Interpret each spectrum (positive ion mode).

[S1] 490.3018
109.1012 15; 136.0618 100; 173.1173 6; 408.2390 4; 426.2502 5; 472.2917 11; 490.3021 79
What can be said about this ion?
Ion C25H40N5O5+, likely [M+H]+ of C25H39N5O5; structure open. tR 544 s.
Peaks:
- 109.1012: C8H13+
- 136.0618: C5H6N5+
- 173.1173: C9H17O3+
- 408.2390: C23H30N5O2+ loss of C2H10O3
- 426.2502: C23H32N5O3+ loss of C2H8O2
- 472.2917: C25H38N5O4+ loss of H2O
- 490.3021: C25H40N5O5+ (precursor)

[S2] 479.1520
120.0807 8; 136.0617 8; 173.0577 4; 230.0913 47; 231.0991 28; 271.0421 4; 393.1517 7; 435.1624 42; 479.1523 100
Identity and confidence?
Neutral losses: CO2 to 435.1624, C3H2O3 to 393.1517. Low-mass fragments fit 136.0617 C5H6N5+, 120.0807 C8H10N+. Ranked ion formulas (unconfirmed): C19H23N6O9+ (96% of fragment height). tR 544 s.

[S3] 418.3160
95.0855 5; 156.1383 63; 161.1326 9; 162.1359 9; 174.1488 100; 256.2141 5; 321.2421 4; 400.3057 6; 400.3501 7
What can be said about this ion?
Ranked ion formulas (unconfirmed): C22H44NO6+ (73% of fragment height). The first would be C22H43NO6 as [M+H]+. If C22H44NO6+: peaks explained: 400.3057 C22H42NO5+, 321.2421 C20H33O3+, 174.1488 C9H20NO2+, 161.1326 C12H17+, 156.1383 C9H18NO+, 95.0855 C7H11+. tR 545 s.

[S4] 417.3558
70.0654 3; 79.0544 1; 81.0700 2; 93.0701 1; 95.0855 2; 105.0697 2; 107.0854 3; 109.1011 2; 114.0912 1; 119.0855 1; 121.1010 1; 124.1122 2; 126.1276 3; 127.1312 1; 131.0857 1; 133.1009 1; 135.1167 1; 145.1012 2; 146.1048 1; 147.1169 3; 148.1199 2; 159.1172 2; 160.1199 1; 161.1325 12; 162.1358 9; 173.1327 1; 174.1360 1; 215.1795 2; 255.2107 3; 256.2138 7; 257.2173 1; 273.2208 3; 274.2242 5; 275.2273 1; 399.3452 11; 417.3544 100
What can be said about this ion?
[M+H]+ of C27H45NO2, probably Tomatidine, CC1CCC2(NC1)OC1CC3C4CCC5CC(O)CCC5(C)C4CCC3(C)C1C2C. What was isolated is the M+1 isotope of that ion. tR 546 s.

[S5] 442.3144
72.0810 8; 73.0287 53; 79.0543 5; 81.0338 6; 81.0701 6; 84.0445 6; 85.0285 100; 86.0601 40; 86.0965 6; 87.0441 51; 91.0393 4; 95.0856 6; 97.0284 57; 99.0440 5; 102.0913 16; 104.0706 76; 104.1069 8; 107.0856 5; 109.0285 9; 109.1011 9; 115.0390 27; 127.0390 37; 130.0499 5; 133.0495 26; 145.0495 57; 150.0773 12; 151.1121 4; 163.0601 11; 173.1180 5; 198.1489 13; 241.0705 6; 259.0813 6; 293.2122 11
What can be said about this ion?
Best ion formula, uncertain: C24H44NO6+. This scan alone may not settle the call. tR 547 s.
Peaks:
- 72.0810: C4H10N+
- 73.0287: C3H5O2+
- 79.0543: C6H7+
- 81.0338: C5H5O+
- 81.0701: C6H9+
- 84.0445: C4H6NO+
- 85.0285: C4H5O2+
- 86.0601: C4H8NO+
- 86.0965: C5H12N+
- 87.0441: C4H7O2+
- 91.0393: C3H7O3+
- 95.0856: C7H11+
- 97.0284: C5H5O2+
- 99.0440: C5H7O2+
- 102.0913: C5H12NO+
- 104.0706: C4H10NO2+
- 104.1069: C5H14NO+
- 107.0856: C8H11+
- 109.0285: C6H5O2+
- 109.1011: C8H13+
- 115.0390: C5H7O3+
- 127.0390: C6H7O3+
- 130.0499: C5H8NO3+
- 133.0495: C5H9O4+
- 145.0495: C6H9O4+
- 151.1121: C10H15O+
- 163.0601: C6H11O5+
- 173.1180: C9H17O3+
- 198.1489: C11H20NO2+
- 241.0705: C11H13O6+
- 293.2122: C18H29O3+

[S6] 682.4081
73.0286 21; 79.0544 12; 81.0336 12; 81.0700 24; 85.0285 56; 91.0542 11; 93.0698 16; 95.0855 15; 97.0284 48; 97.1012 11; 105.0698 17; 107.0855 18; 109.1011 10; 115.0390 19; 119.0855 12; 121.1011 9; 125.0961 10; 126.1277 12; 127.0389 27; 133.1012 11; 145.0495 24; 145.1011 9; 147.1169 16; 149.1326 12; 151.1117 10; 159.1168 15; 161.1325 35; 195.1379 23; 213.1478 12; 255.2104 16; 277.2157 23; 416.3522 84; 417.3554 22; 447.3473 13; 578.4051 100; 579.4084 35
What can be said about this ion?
Low-mass fragments fit 161.1325 C12H17+, 159.1168 C12H15+, 151.1117 C10H15O+, 149.1326 C11H17+, 147.1169 C11H15+, 145.1011 C11H13+, 133.1012 C10H13+, 127.0389 C6H7O3+, 126.1277 C8H16N+, 125.0961 C8H13O+, 121.1011 C9H13+, 119.0855 C9H11+, 115.0390 C5H7O3+, 109.1011 C8H13+, 107.0855 C8H11+, 105.0698 C8H9+, 97.1012 C7H13+, 97.0284 C5H5O2+, 95.0855 C7H11+, 93.0698 C7H9+, 91.0542 C7H7+, 85.0285 C4H5O2+, 81.0700 C6H9+, 81.0336 C5H5O+, 79.0544 C6H7+, 73.0286 C3H5O2+. tR 548 s.

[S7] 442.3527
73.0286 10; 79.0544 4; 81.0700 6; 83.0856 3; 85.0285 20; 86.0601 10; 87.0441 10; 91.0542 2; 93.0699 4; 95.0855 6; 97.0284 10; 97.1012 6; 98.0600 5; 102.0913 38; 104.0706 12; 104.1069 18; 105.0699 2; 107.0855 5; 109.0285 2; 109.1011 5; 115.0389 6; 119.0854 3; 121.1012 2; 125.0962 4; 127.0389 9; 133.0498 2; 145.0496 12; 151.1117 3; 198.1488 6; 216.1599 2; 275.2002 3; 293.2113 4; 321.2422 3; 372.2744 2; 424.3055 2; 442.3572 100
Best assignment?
Ranked ion formulas (unconfirmed): C25H48NO5+ (100% of fragment height). If C25H48NO5+: peaks explained: 372.2744 C20H38NO5+, 216.1599 C11H22NO3+, 198.1488 C11H20NO2+, 151.1117 C10H15O+, 145.0496 C6H9O4+, 133.0498 C5H9O4+, 127.0389 C6H7O3+, 125.0962 C8H13O+, 121.1012 C9H13+, 119.0854 C9H11+, 115.0389 C5H7O3+, 109.1011 C8H13+, 109.0285 C6H5O2+, 107.0855 C8H11+, 105.0699 C8H9+, 104.1069 C5H14NO+, 104.0706 C4H10NO2+, 102.0913 C5H12NO+, 98.0600 C5H8NO+, 97.1012 C7H13+, 97.0284 C5H5O2+, 95.0855 C7H11+, 93.0699 C7H9+, 91.0542 C7H7+, 87.0441 C4H7O2+, 86.0601 C4H8NO+, 85.0285 C4H5O2+, 83.0856 C6H11+, 81.0700 C6H9+, 79.0544 C6H7+, 73.0286 C3H5O2+. tR 551 s.

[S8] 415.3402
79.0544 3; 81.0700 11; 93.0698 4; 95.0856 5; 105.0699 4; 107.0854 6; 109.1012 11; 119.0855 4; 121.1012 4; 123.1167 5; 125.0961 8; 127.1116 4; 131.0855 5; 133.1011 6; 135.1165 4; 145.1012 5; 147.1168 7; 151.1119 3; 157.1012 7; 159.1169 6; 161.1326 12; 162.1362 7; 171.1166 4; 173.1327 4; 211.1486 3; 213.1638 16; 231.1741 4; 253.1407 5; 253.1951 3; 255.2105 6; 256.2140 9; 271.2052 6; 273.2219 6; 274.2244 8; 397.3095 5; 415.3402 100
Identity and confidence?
[M+H]+ of C27H43NO2; best candidate, uncertain: Solasodine, CC1CCC2(NC1)OC1CC3C4CC=C5CC(O)CCC5(C)C4CCC3(C)C1C2C. Likely class: Steroids and steroid derivatives. What was isolated is the M+1 isotope of that ion. tR 552 s.

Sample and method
Sample origin: Solanum lycopersicum
Instrument: Q Exactive
Preparation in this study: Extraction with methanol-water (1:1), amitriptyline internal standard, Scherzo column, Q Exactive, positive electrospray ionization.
Sample metadata: material: Seedling; time: 24h; method: Scherzo column, positive ESI, Q Exactive; extract: methanol-water (1:1)
Project: Tomato Endophyte Positive Mode
Accession: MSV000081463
